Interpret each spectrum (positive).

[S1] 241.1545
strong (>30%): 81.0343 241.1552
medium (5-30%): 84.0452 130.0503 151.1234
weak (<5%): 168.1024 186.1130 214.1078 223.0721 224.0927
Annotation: Ion formula probably C12H21N2O3+. RT 2.4 min.
Peak assignments: 81.0343 C5H5O+ loss of C7H16N2O2; 84.0452 C4H6NO+ loss of C8H15NO2; 130.0503 C5H8NO3+ loss of C7H13N; 151.1234 C9H15N2+ loss of C3H6O3; 168.1024 C9H14NO2+ loss of C3H7NO; 186.1130 C9H16NO3+ loss of C3H5N; 241.1552 C12H21N2O3+ precursor

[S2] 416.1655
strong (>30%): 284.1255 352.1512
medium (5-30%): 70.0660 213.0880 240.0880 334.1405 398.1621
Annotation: Ion formula probably C17H26N3O9+. This ion alone may not settle the call. RT 2.4 min.
Peak assignments: 70.0660 C4H8N+; 213.0880 C9H13N2O4+; 240.0880 C11H14NO5+ loss of C6H12N2O4; 284.1255 C12H18N3O5+ loss of C5H8O4; 334.1405 C16H20N3O5+ loss of CH6O4; 352.1512 C16H22N3O6+ loss of CH2O2 + H2O

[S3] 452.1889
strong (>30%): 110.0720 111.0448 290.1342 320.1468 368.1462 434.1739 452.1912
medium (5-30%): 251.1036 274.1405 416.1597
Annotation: Fragments with one fitting formula: 111.0448 C6H7O2+, 110.0720 C5H8N3+. Formula: undetermined. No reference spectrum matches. RT 2.5 min.

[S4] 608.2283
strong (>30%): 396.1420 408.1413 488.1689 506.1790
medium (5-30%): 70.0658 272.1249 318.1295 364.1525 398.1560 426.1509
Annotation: Fragments with one fitting formula: 70.0658 C4H8N+. Formula: undetermined. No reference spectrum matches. RT 2.5 min.

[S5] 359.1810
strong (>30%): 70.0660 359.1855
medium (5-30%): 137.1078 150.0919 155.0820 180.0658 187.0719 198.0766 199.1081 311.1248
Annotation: Fragments with one fitting formula: 155.0820 C7H11N2O2+, 150.0919 C9H12NO+, 137.1078 C8H13N2+, 70.0660 C4H8N+. Ranked ion formulas (unconfirmed): C16H27N2O7+ (82% of fragment height). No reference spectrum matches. RT 2.4 min.

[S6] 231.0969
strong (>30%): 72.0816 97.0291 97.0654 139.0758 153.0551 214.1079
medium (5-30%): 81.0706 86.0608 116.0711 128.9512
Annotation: Likely formula C9H14N2O5 ([M+H]+, ion C9H15N2O5+). RT 2.4 min.
Peak assignments: 72.0816 C4H10N+ loss of C5H5NO5; 81.0706 C6H9+ loss of C3H6N2O5; 86.0608 C4H8NO+ loss of C5H7NO4; 97.0291 C5H5O2+ loss of C4H10N2O3; 97.0654 C6H9O+ loss of C3H6N2O4; 116.0711 C5H10NO2+ loss of C4H5NO3; 139.0758 C8H11O2+ loss of CH4N2O3; 153.0551 C8H9O3+ loss of CH6N2O2

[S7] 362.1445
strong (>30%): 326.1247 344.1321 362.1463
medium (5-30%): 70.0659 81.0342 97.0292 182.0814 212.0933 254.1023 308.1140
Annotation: Precursor loses 2 H2O to 326.1247, 3 H2O to 308.1140, C6H12O6 to 182.0814. Fragments with one fitting formula: 97.0292 C5H5O2+, 81.0342 C5H5O+, 70.0659 C4H8N+. Formula: undetermined. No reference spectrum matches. RT 2.5 min.

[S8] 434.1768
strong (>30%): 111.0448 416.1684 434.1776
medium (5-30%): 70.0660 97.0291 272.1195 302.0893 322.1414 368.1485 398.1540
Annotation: Ion formula probably C17H28N3O10+. RT 2.4 min.
Peak assignments: 70.0660 C4H8N+; 97.0291 C5H5O2+; 111.0448 C6H7O2+; 302.0893 C12H16NO8+ loss of C5H12N2O2; 322.1414 C15H20N3O5+ loss of C2H8O5; 416.1684 C17H26N3O9+ loss of H2O; 434.1776 C17H28N3O10+ precursor

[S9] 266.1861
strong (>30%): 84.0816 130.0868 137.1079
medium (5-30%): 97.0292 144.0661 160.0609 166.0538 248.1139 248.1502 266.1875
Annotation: Fragments with one fitting formula: 137.1079 C8H13N2+, 130.0868 C6H12NO2+, 97.0292 C5H5O2+, 84.0816 C5H10N+. Ranked ion formulas (unconfirmed): C14H24N3O2+ (51% of fragment height). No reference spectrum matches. RT 2.5 min.

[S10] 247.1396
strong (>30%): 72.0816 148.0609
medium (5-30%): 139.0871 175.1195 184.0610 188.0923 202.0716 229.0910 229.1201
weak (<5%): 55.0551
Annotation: Fragments with one fitting formula: 139.0871 C7H11N2O+, 72.0816 C4H10N+. Ranked ion formulas (unconfirmed): C9H19N4O4+ (71% of fragment height). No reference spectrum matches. RT 2.5 min.

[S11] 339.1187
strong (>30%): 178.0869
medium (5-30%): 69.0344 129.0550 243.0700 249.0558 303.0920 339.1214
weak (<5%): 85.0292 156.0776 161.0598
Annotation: Fragments with one fitting formula: 129.0550 C6H9O3+, 69.0344 C4H5O+. Formula: undetermined. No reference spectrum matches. RT 2.5 min.

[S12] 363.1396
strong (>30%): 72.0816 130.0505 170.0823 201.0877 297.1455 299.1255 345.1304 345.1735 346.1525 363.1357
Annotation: Ion formula probably C14H23N2O9+. This ion alone may not settle the call. RT 2.4 min.
Peak assignments: 72.0816 C4H10N+; 130.0505 C5H8NO3+; 170.0823 C8H12NO3+ loss of C6H11NO6; 201.0877 C8H13N2O4+ loss of C6H10O5; 299.1255 C13H19N2O6+ loss of CH2O2 + H2O; 345.1304 C14H21N2O8+ loss of H2O

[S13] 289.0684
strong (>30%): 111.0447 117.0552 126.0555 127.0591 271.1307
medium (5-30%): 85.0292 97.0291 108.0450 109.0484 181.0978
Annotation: Fragments with one fitting formula: 126.0555 C6H8NO2+, 117.0552 C5H9O3+, 111.0447 C6H7O2+, 108.0450 C6H6NO+, 97.0291 C5H5O2+, 85.0292 C4H5O2+. Formula: undetermined. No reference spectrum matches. RT 2.4 min.

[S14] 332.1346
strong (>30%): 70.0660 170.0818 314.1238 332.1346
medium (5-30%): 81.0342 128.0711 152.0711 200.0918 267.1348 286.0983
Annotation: Likely formula C14H21NO8 ([M+H]+, ion C14H22NO8+). RT 2.4 min.
Peak assignments: 70.0660 C4H8N+; 81.0342 C5H5O+; 128.0711 C6H10NO2+; 152.0711 C8H10NO2+ loss of C6H12O6; 170.0818 C8H12NO3+ loss of C6H10O5; 200.0918 C9H14NO4+ loss of C5H8O4; 314.1238 C14H20NO7+ loss of H2O; 332.1346 C14H22NO8+ precursor

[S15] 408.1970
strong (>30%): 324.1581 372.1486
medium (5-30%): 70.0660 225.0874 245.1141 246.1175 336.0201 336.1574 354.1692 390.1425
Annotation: Ion formula probably C16H30N3O9+. This ion alone may not settle the call. Much of the strong signal is not assigned to this ion. RT 2.4 min.

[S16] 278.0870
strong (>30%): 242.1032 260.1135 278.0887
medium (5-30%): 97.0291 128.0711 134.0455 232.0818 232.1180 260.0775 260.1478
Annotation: Ion formula probably C10H16NO8+. Much of the strong signal is not assigned to this ion. RT 2.4 min.

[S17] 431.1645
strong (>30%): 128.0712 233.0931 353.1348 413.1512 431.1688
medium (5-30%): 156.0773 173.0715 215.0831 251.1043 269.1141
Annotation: Precursor loses C6H10O5 to 269.1141. Fragments with one fitting formula: 156.0773 C6H10N3O2+, 128.0712 C6H10NO2+. Formula: undetermined. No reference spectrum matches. RT 2.5 min.

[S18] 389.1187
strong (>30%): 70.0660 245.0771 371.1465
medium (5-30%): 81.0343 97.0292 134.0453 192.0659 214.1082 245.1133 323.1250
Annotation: Fragments with one fitting formula: 97.0292 C5H5O2+, 81.0343 C5H5O+, 70.0660 C4H8N+. Formula: undetermined. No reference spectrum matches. RT 2.5 min.

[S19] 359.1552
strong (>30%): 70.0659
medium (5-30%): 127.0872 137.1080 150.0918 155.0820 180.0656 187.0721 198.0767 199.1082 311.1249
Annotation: Fragments with one fitting formula: 155.0820 C7H11N2O2+, 150.0918 C9H12NO+, 137.1080 C8H13N2+, 127.0872 C6H11N2O+, 70.0659 C4H8N+. Formula: undetermined. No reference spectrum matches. RT 2.4 min.

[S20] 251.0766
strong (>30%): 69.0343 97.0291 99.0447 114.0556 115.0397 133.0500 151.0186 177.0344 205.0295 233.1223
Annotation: Fragments with one fitting formula: 115.0397 C5H7O3+, 114.0556 C5H8NO2+, 99.0447 C5H7O2+, 97.0291 C5H5O2+, 69.0343 C4H5O+. Formula: undetermined. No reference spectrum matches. RT 2.4 min.

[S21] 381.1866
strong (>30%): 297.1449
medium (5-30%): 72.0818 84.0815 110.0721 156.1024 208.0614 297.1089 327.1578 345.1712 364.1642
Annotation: Likely formula C15H28N2O9 ([M+H]+, ion C15H29N2O9+). A better scan would help confirm this. RT 2.4 min.
Peak assignments: 72.0818 C4H10N+; 84.0815 C5H10N+; 156.1024 C8H14NO2+; 208.0614 C10H10NO4+ loss of C5H19NO5; 297.1089 C13H17N2O6+ loss of C2H12O3; 297.1449 C14H21N2O5+ loss of CH8O4; 327.1578 C15H23N2O6+ loss of 3 H2O

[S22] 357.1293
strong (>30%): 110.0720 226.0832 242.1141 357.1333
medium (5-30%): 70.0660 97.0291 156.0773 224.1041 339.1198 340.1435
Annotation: Precursor loses H2O to 339.1198. Fragments with one fitting formula: 156.0773 C6H10N3O2+, 110.0720 C5H8N3+, 97.0291 C5H5O2+, 70.0660 C4H8N+. Formula: undetermined. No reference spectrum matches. RT 2.4 min.

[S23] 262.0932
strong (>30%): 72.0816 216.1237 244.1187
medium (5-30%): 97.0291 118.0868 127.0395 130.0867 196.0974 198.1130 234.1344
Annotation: Fragments with one fitting formula: 130.0867 C6H12NO2+, 127.0395 C6H7O3+, 118.0868 C5H12NO2+, 97.0291 C5H5O2+, 72.0816 C4H10N+. Formula: undetermined. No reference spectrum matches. RT 2.4 min.

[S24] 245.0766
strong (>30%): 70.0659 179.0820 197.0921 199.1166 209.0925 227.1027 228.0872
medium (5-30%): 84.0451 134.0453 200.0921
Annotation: Fragments with one fitting formula: 84.0451 C4H6NO+, 70.0659 C4H8N+. Formula: undetermined. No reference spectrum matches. RT 2.5 min.

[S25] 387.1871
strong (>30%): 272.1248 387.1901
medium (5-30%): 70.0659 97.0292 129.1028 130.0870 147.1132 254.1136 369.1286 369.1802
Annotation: Ion formula probably C16H27N4O7+. RT 2.5 min.
Peak assignments: 70.0659 C4H8N+; 97.0292 C5H5O2+; 129.1028 C6H13N2O+; 130.0870 C6H12NO2+; 147.1132 C6H15N2O2+; 272.1248 C11H18N3O5+ loss of C5H9NO2; 387.1901 C16H27N4O7+ precursor

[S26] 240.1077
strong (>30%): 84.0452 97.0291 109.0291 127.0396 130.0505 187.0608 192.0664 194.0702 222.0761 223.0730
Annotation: Ion formula probably C8H18NO7+. RT 2.5 min.
Peak assignments: 97.0291 C5H5O2+ loss of C3H13NO5; 109.0291 C6H5O2+ loss of C2H13NO5; 127.0396 C6H7O3+ loss of C2H11NO4; 187.0608 C8H11O5+ loss of 2 H2O + NH3

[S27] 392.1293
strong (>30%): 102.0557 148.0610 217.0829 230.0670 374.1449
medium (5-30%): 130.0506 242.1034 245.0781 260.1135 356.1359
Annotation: [M+H]+ of C14H21N3O10; a weak lead is Asp-Glu-Glu, NC(CC(=O)O)C(=O)NC(CCC(=O)O)C(=O)NC(CCC(=O)O)C(=O)O or something close to it. RT 2.5 min.
Candidates for C14H21N3O10 [M+H]+, with the chance of each: Asp-Glu-Glu, NC(CC(=O)O)C(=O)NC(CCC(=O)O)C(=O)NC(CCC(=O)O)C(=O)O 0.10; not listed 0.90
Peak assignments: 102.0557 C4H8NO2+; 130.0506 C5H8NO3+; 148.0610 C5H10NO4+; 217.0829 C8H13N2O5+ loss of C6H9NO5; 230.0670 C9H12NO6+ loss of C5H10N2O4; 242.1034 C11H16NO5+ loss of C3H6N2O5; 245.0781 C9H13N2O6+ loss of C5H9NO4; 260.1135 C11H18NO6+ loss of C3H4N2O4

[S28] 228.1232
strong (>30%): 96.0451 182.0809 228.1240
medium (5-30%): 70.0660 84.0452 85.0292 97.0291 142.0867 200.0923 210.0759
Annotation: Composition C11H18NO4+; not identified further. RT 2.5 min.

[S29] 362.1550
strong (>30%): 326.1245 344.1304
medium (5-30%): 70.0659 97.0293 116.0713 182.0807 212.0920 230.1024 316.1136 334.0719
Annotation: Precursor loses C2H6O to 316.1136. Fragments with one fitting formula: 116.0713 C5H10NO2+, 97.0293 C5H5O2+, 70.0659 C4H8N+. Formula: undetermined. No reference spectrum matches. RT 2.5 min.

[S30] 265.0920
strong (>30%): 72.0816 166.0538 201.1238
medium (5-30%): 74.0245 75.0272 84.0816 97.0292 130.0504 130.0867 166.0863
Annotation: Fragments with one fitting formula: 130.0867 C6H12NO2+, 130.0504 C5H8NO3+, 97.0292 C5H5O2+, 84.0816 C5H10N+, 74.0245 C2H4NO2+, 72.0816 C4H10N+. Formula: undetermined. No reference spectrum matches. RT 2.5 min.

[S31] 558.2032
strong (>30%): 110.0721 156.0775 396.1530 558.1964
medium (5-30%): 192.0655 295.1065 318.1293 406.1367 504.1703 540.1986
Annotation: Precursor loses C6H10O5 to 396.1530. Fragments with one fitting formula: 156.0775 C6H10N3O2+, 110.0721 C5H8N3+. Formula: undetermined. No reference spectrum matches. RT 2.5 min.

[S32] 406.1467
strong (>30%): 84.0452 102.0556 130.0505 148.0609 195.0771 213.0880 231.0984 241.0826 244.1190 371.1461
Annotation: Fragments with one fitting formula: 130.0505 C5H8NO3+, 102.0556 C4H8NO2+, 84.0452 C4H6NO+. Formula: undetermined. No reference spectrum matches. RT 2.4 min.

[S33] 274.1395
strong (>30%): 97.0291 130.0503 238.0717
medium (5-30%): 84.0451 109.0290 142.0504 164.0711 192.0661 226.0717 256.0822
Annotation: Fragments with one fitting formula: 142.0504 C6H8NO3+, 130.0503 C5H8NO3+, 109.0290 C6H5O2+, 97.0291 C5H5O2+, 84.0451 C4H6NO+. Formula: undetermined. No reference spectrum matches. RT 2.4 min.

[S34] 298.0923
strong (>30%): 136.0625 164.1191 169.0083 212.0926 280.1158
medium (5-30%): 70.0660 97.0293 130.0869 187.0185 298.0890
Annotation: Precursor loses C3H2O3 to 212.0926. Fragments with one fitting formula: 136.0625 C5H6N5+, 130.0869 C6H12NO2+, 97.0293 C5H5O2+, 70.0660 C4H8N+. Formula: undetermined. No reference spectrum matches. RT 2.5 min.

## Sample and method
Source given for the study: cereal vinegar sediment (food)
Instrument: Q Exactive HF-X
Study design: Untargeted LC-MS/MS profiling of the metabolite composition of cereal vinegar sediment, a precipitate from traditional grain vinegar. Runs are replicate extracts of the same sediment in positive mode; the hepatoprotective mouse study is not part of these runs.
Extract: 80% methanol
Method: positive mode, HSS T3, Q Exactive HF-X
Material: cereal vinegar sediment
Dataset: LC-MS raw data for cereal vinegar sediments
